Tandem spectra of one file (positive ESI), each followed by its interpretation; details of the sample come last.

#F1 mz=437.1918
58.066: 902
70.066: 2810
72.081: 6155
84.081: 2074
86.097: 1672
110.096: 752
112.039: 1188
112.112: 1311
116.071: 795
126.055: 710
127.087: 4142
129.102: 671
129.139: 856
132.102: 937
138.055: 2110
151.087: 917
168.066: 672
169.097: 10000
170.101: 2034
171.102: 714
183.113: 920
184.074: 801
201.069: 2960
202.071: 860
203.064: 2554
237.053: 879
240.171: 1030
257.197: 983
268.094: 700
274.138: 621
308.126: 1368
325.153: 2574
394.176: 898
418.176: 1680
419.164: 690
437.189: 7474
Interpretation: By mass alone: 129.139 C7H17N2+, 116.071 C5H10NO2+, 112.112 C7H14N+, 112.039 C5H6NO2+, 110.096 C7H12N+, 86.097 C5H12N+, 84.081 C5H10N+, 72.081 C4H10N+, 70.066 C4H8N+, 58.066 C3H8N+. It comes off at 0.5 min.

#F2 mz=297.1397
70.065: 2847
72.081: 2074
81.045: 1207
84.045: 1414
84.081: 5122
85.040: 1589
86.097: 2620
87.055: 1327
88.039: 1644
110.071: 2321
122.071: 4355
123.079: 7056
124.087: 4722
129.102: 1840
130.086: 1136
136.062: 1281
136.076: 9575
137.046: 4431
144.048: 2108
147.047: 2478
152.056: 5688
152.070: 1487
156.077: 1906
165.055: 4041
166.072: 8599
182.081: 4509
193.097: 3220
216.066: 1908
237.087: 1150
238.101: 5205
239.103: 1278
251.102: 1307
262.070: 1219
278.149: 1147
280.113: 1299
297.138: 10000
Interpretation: Neutral losses: NH3 to 280.113. By mass alone: 88.039 C3H6NO2+, 87.055 C3H7N2O+, 86.097 C5H12N+, 85.040 C3H5N2O+, 84.081 C5H10N+, 84.045 C4H6NO+, 81.045 C4H5N2+, 72.081 C4H10N+, 70.065 C4H8N+. It comes off at 0.5 min.

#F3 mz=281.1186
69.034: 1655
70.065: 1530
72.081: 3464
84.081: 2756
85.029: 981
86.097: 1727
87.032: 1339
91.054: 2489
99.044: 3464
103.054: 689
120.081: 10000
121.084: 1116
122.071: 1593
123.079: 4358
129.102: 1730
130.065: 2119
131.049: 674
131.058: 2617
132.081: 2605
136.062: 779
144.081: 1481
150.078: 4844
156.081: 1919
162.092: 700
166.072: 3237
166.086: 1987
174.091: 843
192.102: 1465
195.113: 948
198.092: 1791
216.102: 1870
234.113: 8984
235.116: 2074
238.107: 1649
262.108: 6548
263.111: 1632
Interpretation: By mass alone: 156.081 C11H10N+, 120.081 C8H10N+, 103.054 C8H7+, 91.054 C7H7+, 86.097 C5H12N+, 85.029 C4H5O2+, 84.081 C5H10N+, 72.081 C4H10N+, 70.065 C4H8N+. It comes off at 0.6 min.

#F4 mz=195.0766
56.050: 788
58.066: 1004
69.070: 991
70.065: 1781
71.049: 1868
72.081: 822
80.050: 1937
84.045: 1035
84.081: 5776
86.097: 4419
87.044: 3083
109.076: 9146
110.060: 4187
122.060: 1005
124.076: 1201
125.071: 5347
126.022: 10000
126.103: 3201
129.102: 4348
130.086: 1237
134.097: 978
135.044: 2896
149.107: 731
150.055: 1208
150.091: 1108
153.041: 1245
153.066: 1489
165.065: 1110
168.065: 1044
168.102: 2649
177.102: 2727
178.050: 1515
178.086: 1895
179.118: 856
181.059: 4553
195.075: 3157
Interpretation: Likely formula C9H10N2O3 ([M+H]+, ion C9H11N2O3+). It comes off at 0.5 min.
Peak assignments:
m/z 195.075 precursor
m/z 181.059 C8H9N2O3+ loss of CH2
m/z 178.050 C9H8NO3+ loss of NH3
m/z 168.065 C8H10NO3+ loss of HCN
m/z 165.065 C8H9N2O2+ loss of CH2O
m/z 153.066 C7H9N2O2+ loss of C2H2O
m/z 153.041 C7H7NO3+•
m/z 150.055 C8H8NO2+ loss of CH3NO
m/z 135.044 C8H7O2+ loss of CH4N2O
m/z 125.071 C6H9N2O+ loss of C3H2O2
m/z 124.076 C7H10NO+ loss of C2HNO2
m/z 122.060 C7H8NO+ loss of C2H3NO2
m/z 110.060 C6H8NO+ loss of C3H3NO2
m/z 109.076 C6H9N2+ loss of C3H2O3
m/z 87.044 C4H7O2+
m/z 84.045 C4H6NO+
m/z 80.050 C5H6N+
m/z 71.049 C4H7O+
m/z 70.065 C4H8N+
m/z 69.070 C5H9+
m/z 58.066 C3H8N+
m/z 56.050 C3H6N+

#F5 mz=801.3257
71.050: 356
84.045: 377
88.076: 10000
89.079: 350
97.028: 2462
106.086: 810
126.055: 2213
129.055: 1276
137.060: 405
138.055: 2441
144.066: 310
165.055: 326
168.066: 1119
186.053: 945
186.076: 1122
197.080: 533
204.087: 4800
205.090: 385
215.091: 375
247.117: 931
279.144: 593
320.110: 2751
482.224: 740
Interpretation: By mass alone: 106.086 C4H12NO2+, 88.076 C4H10NO+. It comes off at 0.5 min.

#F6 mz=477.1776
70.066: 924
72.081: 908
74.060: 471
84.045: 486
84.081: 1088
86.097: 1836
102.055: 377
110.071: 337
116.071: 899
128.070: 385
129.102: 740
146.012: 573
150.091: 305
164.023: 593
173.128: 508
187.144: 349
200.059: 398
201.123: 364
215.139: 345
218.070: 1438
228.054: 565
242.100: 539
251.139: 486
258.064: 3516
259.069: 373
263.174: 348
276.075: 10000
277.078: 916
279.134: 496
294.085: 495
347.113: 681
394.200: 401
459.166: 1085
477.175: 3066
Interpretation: Ranked ion formulas (unconfirmed): C25H25N4O6+ (95% of fragment height). Neutral losses: H2O to 459.166. By mass alone: 116.071 C5H10NO2+, 86.097 C5H12N+, 84.081 C5H10N+, 72.081 C4H10N+, 70.066 C4H8N+. It comes off at 0.6 min.

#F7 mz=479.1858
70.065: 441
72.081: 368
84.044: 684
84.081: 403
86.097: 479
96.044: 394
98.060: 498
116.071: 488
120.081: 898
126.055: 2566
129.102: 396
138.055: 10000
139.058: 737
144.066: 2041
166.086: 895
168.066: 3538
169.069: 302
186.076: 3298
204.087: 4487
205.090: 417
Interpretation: [M+H-H2O]+ of C19H32N2O13; probably (NAG)(NAM)-None, CC(=O)NC1C(OC2C(CO)OC(O)C(NC(C)=O)C2OC(C)C(=O)O)OC(CO)C(O)C1O or a near isomer. Likely class: Organooxygen compounds. It comes off at 0.5 min.
Peak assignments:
m/z 204.087 C8H14NO5+
m/z 186.076 C8H12NO4+
m/z 168.066 C8H10NO3+
m/z 166.086 C9H12NO2+
m/z 144.066 C6H10NO3+
m/z 138.055 C7H8NO2+
m/z 126.055 C6H8NO2+
m/z 120.081 C8H10N+
m/z 116.071 C5H10NO2+
m/z 98.060 C5H8NO+
m/z 86.097 C5H12N+
m/z 84.081 C5H10N+
m/z 84.044 C4H6NO+
m/z 70.065 C4H8N+
Possible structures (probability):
47% (NAG)(NAM)-None, CC(=O)NC1C(OC2C(CO)OC(O)C(NC(C)=O)C2OC(C)C(=O)O)OC(CO)C(O)C1O as [M+H-H2O]+
7% (NAG)(anNAM)-None, CC(=O)NC1C(OC2C3COC(O3)C(NC(C)=O)C2OC(C)C(=O)O)OC(CO)C(O)C1O as [M+H]+
7% beta-MurNAc-(1->4)-GlcpNAc, CC(=O)NC1C(O)OC(CO)C(OC2OC(CO)C(O)C(OC(C)C(=O)O)C2NC(C)=O)C1O as [M+H-H2O]+
3% CC(=O)NC1C(OC(=O)C(C)OC2C(O)C(CO)OC(O)C2NC(C)=O)OC(CO)C(O)C1O as [M+H-H2O]+
36% none of these

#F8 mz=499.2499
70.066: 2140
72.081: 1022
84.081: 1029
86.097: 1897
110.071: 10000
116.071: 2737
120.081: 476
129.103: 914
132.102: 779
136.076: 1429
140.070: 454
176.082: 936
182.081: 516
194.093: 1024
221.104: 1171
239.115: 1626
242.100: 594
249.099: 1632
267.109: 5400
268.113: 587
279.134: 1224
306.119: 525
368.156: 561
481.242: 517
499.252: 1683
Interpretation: Likely formula C21H34N6O8 ([M+H]+, ion C21H35N6O8+). Likely class: Polypeptides. A better scan would help confirm this. It comes off at 0.7 min.
Peak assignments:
m/z 499.252 precursor
m/z 481.242 C21H33N6O7+ loss of H2O
m/z 368.156 C15H22N5O6+
m/z 279.134 C14H19N2O4+
m/z 249.099 C11H13N4O3+
m/z 221.104 C10H13N4O2+
m/z 194.093 C9H12N3O2+
m/z 182.081 C9H12NO3+
m/z 176.082 C9H10N3O+
m/z 140.070 C7H10NO2+
m/z 136.076 C8H10NO+
m/z 132.102 C6H14NO2+
m/z 129.103 C6H13N2O+
m/z 120.081 C8H10N+
m/z 116.071 C5H10NO2+
m/z 110.071 C5H8N3+
m/z 86.097 C5H12N+
m/z 84.081 C5H10N+
m/z 72.081 C4H10N+
m/z 70.066 C4H8N+
Possible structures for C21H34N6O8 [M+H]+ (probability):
6% CC(C)CC(NC(=O)C(NC(=O)C(CCC(=O)O)NC(=O)C(N)Cc1cnc[nH]1)C(C)O)C(=O)O (in silico)
6% CCC(C)C(NC(=O)C(NC(=O)C(CCC(=O)O)NC(=O)C(N)Cc1cnc[nH]1)C(C)O)C(=O)O (in silico)
88% none of these

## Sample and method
Organism: Mus musculus
Mass spectrometer: Q Exactive
Study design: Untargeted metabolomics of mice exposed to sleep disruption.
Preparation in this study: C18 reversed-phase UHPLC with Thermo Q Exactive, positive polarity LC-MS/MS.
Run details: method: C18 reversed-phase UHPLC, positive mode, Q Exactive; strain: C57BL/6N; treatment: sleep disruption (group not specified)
Title: ONR MouseStudy
